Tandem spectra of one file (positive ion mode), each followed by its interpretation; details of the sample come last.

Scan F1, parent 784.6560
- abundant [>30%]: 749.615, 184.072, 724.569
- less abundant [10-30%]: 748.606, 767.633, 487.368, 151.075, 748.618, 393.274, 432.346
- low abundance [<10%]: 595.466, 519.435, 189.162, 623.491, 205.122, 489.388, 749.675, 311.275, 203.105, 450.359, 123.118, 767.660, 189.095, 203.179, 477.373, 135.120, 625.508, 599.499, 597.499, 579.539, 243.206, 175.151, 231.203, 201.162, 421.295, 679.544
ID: Losses from the precursor: NH3 to 767.633. Small ions: 123.118 C9H15+. Formula: undetermined. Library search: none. Eluted at 9.0 min.

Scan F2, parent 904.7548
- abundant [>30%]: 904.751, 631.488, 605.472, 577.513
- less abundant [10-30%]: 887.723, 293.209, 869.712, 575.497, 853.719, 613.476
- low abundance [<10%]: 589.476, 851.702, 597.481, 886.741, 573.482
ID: The ion is C55H102NO8+. Eluted at 9.0 min.

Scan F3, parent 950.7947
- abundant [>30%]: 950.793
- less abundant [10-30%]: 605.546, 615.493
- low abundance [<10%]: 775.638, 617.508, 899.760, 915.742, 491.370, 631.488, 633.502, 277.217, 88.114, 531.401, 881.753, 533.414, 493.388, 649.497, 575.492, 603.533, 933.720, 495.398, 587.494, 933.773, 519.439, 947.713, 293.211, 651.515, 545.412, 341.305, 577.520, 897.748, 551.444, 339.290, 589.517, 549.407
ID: Tentative composition C57H108NO9+. Estimated probability 0.58. Eluted at 9.1 min.
Peaks: m/z 277.217 C18H29O2+; m/z 293.211 C18H29O3+; m/z 341.305 C21H41O3+; m/z 493.388 C30H53O5+; m/z 495.398 C37H51+; m/z 519.439 C33H59O4+; m/z 577.520 C37H69O4+; m/z 603.533 C39H71O4+; m/z 605.546 C39H73O4+; m/z 617.508 C39H69O5+; m/z 651.515 C39H71O7+; m/z 775.638 C48H87O7+ loss of C9H21NO2; m/z 897.748 C57H101O7+ loss of 2 H2O + NH3; m/z 899.760 C56H101NO7+•; m/z 933.773 C57H105O9+ loss of NH3; m/z 950.793 C57H108NO9+ (precursor)

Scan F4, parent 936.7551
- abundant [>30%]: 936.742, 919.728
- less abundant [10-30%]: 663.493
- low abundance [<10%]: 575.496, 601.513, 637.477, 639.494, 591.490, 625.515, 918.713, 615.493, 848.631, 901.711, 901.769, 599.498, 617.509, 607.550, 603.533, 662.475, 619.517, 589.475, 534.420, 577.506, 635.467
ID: Tentative composition C59H102NO7+. Eluted at 9.3 min.

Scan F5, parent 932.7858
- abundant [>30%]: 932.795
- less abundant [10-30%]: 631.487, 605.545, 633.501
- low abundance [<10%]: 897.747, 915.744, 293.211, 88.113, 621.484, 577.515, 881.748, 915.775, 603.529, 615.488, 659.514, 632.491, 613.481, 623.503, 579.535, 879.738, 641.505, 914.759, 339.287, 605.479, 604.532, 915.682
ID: Tentative composition C57H106NO8+. Eluted at 9.4 min.

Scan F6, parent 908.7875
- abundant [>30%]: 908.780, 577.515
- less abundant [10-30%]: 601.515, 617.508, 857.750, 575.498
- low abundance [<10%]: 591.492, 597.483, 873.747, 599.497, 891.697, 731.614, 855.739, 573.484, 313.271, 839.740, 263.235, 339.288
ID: Formula: undetermined. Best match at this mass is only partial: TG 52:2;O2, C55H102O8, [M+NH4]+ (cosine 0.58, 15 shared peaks). Eluted at 9.4 min.

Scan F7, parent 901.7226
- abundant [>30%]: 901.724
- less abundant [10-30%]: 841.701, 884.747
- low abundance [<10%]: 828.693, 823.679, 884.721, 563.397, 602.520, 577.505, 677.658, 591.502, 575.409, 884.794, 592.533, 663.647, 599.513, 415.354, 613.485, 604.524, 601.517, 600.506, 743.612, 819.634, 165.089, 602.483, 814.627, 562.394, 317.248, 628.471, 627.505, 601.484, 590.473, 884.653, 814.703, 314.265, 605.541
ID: Tentative composition C59H97O6+. Another ion of the same compound would help confirm this. Estimated probability 0.55. Eluted at 9.5 min.
Peaks: m/z 317.248 C21H33O2+; m/z 415.354 C28H47O2+; m/z 575.409 C38H55O4+; m/z 591.502 C37H67O5+; m/z 599.513 C43H67O+; m/z 601.484 C38H65O5+; m/z 601.517 C39H69O4+; m/z 613.485 C39H65O5+; m/z 663.647 C47H83O+; m/z 677.658 C48H85O+; m/z 743.612 C47H83O6+ loss of C12H14; m/z 823.679 C53H91O6+ loss of C6H6; m/z 828.693 C56H92O4+•; m/z 841.701 C57H93O4+ loss of C2H4O2; m/z 884.721 C59H96O5+•; m/z 901.724 C59H97O6+ (precursor)

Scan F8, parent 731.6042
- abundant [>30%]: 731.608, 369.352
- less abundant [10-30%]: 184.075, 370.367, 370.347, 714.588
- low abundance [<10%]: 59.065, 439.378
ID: Tentative composition C41H84N2O6P+. Estimated probability 0.60. Eluted at 9.5 min.
Peaks: m/z 184.075 C12H10NO+; m/z 369.352 C27H45+; m/z 370.347 C26H44N+; m/z 370.367 C23H48NO2+; m/z 731.608 C41H84N2O6P+ (precursor)

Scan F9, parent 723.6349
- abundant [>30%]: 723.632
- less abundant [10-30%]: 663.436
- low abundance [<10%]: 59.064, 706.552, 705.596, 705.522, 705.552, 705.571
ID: The ion is C47H83N2O3+. Another ion of the same compound would help confirm this. Eluted at 9.7 min.

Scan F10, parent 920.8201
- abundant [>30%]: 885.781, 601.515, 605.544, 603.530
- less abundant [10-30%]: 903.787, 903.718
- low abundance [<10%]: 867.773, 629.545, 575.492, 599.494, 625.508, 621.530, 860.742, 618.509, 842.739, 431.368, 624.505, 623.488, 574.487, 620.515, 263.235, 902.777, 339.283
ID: The ion is C57H110NO7+. Eluted at 9.7 min.

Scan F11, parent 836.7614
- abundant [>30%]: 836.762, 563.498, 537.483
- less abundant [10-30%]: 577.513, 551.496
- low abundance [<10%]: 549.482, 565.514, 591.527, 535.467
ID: Tentative composition C52H100NO6+. The selected precursor is its M+2 isotope peak. Eluted at 10.5 min.

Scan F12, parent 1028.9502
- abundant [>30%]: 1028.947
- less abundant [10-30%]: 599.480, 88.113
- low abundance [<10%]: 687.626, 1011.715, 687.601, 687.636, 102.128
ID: Small ions: 102.128 C6H16N+, 88.113 C5H14N+. Formula: undetermined. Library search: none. Eluted at 11.2 min.

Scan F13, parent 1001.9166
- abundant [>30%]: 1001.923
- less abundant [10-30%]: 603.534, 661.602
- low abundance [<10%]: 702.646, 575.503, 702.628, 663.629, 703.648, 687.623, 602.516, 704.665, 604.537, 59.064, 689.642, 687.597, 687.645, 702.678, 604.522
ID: Tentative composition C63H121N2O6+. Another ion of the same compound would help confirm this. Estimated probability 0.89. Eluted at 11.4 min.
Peaks: m/z 575.503 C37H67O4+; m/z 602.516 C38H68NO4+; m/z 603.534 C39H71O4+; m/z 661.602 C42H79NO4+•; m/z 663.629 C43H83O4+; m/z 687.597 C43H79N2O4+; m/z 687.645 C42H87O6+; m/z 702.628 C44H82N2O4+•; m/z 702.678 C46H88NO3+; m/z 1001.923 C63H121N2O6+ (precursor)

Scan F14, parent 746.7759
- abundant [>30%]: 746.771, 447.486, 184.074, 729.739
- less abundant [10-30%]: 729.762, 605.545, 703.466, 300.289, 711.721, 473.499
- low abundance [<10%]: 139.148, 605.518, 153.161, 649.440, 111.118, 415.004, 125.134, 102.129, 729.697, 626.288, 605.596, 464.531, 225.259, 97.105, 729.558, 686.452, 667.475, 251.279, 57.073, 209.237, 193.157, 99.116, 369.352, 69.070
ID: Small ions: 139.148 C10H19+, 111.118 C8H15+, 102.129 C6H16N+. Formula: undetermined. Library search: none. Eluted at 11.8 min.

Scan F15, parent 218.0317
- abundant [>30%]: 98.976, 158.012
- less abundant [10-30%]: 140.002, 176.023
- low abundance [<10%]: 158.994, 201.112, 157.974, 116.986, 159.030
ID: Probably not a sample metabolite as such: calcium adduct ion, CaC6H12NO5+. Estimated probability 0.62. Eluted at 12.3 min.

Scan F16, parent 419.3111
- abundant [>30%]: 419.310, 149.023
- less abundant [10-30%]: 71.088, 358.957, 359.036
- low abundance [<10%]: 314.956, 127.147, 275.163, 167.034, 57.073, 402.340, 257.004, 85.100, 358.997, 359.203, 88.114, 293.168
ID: Small ions: 127.147 C9H19+, 85.100 C6H13+. Ranked ion formulas (unconfirmed): C26H43O4+, score 0.17. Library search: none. Eluted at 14.2 min.

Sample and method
Source: Homo sapiens
Study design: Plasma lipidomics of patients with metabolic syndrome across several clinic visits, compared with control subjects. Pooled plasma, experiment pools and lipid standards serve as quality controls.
Sample: material: plasma; time: visit 1; clinical group: metabolic syndrome
Data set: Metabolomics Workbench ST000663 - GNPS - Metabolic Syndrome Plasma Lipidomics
